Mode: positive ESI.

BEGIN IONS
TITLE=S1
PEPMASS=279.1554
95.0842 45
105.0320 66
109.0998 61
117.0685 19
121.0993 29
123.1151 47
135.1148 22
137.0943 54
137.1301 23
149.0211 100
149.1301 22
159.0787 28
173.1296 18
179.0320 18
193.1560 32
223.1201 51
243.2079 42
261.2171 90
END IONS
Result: Mass differences fit C3H2O3 to 193.1560. Observed at 10.9 min.

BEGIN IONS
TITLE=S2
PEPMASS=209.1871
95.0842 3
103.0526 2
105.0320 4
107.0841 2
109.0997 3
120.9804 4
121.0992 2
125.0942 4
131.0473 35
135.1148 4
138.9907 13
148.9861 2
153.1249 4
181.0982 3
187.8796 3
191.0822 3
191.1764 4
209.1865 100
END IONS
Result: Mass differences fit H2O to 191.1764, C4H8 to 153.1249. Observed at 10.9 min.

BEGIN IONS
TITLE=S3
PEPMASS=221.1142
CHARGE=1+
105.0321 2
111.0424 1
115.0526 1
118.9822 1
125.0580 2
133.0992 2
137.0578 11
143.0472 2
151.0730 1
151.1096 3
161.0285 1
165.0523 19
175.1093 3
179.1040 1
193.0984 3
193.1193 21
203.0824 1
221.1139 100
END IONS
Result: Mass differences fit CO to 193.1193, CH2O2 to 175.1093, C4H8 to 165.0523. Observed at 11.0 min.

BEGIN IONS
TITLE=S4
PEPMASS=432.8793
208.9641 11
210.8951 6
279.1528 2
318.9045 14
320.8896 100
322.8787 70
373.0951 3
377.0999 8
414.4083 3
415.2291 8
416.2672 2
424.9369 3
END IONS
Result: Likely inorganic or metal-containing ion. This scan alone may not settle the call. Estimated probability 0.72. Observed at 11.3 min.

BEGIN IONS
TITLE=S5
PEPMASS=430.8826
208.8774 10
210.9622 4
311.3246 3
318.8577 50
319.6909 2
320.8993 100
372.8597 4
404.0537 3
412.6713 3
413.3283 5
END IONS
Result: Likely inorganic or metal-containing ion. This scan alone may not settle the call. Estimated probability 0.78. Observed at 11.5 min.

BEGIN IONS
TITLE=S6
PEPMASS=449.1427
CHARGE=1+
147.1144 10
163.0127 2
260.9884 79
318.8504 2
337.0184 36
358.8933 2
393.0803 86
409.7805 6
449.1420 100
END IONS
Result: Mass differences fit C4H8 to 393.0803. Ranked ion formulas (unconfirmed): C20H26NaO10+ 0.52. If right, neutral C20H26O10, [M+Na]+. If C20H26NaO10+: assigned ions: 393.0803 C16H18NaO10+, 337.0184 C12H10NaO10+, 260.9884 C8H5O10+. Observed at 11.8 min.

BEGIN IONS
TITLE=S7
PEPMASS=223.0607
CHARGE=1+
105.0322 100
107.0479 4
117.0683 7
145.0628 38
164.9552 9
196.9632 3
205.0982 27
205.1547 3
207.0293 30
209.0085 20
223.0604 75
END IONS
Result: Ranked ion formulas (unconfirmed): C12H7N4O+ 0.14. Observed at 12.5 min.

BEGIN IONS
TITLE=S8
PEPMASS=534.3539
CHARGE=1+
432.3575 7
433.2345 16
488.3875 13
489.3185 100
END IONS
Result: Ranked ion formulas (unconfirmed): C29H48N3O6+ 0.18. Observed at 13.3 min.

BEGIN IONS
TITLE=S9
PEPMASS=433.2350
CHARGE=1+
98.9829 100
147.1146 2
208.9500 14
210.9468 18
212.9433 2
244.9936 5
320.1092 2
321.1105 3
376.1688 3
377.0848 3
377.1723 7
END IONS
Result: Ranked ion formulas (unconfirmed): C24H34KN4O+ 0.57. If right, neutral C24H34N4O, [M+K]+. Observed at 13.5 min.

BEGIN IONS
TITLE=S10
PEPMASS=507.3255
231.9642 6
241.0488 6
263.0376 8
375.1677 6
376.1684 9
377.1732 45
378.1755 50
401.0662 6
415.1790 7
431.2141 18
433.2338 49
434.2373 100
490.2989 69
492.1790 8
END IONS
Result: Mass differences fit NH3 to 490.2989. Ranked ion formulas (unconfirmed): C28H47N2O4S+ 0.42; C24H47N2O9+ 0.23. Observed at 13.8 min.

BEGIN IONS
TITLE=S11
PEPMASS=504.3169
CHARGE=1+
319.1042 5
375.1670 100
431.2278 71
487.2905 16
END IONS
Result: Mass differences fit NH3 to 487.2905. Ranked ion formulas (unconfirmed): C25H46NO9+ 0.77. If right, neutral C25H42O9, [M+NH4]+. If C25H46NO9+: assigned ions: 487.2905 C25H43O9+, 431.2278 C21H35O9+, 375.1670 C17H27O9+. Observed at 13.9 min.

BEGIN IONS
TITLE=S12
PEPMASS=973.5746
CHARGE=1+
263.0190 5 C12H7O7+
319.0596 10 C19H11O5+
375.1512 59
431.2632 47
487.3098 100
END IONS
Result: Ion formula probably C54H82N2NaO12+. This scan alone may not settle the call. Estimated probability 0.71. Observed at 13.9 min.

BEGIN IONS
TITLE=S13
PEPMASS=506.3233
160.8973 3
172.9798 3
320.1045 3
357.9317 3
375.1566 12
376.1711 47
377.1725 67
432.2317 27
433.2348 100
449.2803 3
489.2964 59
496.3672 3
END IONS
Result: Mass differences fit NH3 to 489.2964. Ranked ion formulas (unconfirmed): C27H44N3O6+ 0.48; C25H49NO7P+ 0.43. Observed at 14.2 min.

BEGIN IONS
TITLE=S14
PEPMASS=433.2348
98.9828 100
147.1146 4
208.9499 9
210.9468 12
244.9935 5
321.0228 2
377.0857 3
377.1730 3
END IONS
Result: Ranked ion formulas (unconfirmed): C24H34KN4O+ 0.57. If right, neutral C24H34N4O, [M+K]+. Observed at 14.5 min.

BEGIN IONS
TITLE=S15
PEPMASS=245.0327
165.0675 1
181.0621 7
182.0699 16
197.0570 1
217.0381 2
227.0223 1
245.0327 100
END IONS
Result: Reads as calcium adduct ion (CaC8H13O6+). Estimated probability 0.72. Observed at 14.5 min.

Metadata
Species: Homo sapiens
Mass spectrometer: LTQ Orbitrap Velos
Treatment: pandemic H1N1 influenza virus (Cal04)
Time: 48 h
Strain: Calu-3
Extract: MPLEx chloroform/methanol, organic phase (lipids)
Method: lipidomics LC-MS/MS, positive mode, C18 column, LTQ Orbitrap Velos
Material: cultured lung cells, lipid extract
Dataset: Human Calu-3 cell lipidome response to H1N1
Keywords: omics, lipidomics, H7N9
MassIVE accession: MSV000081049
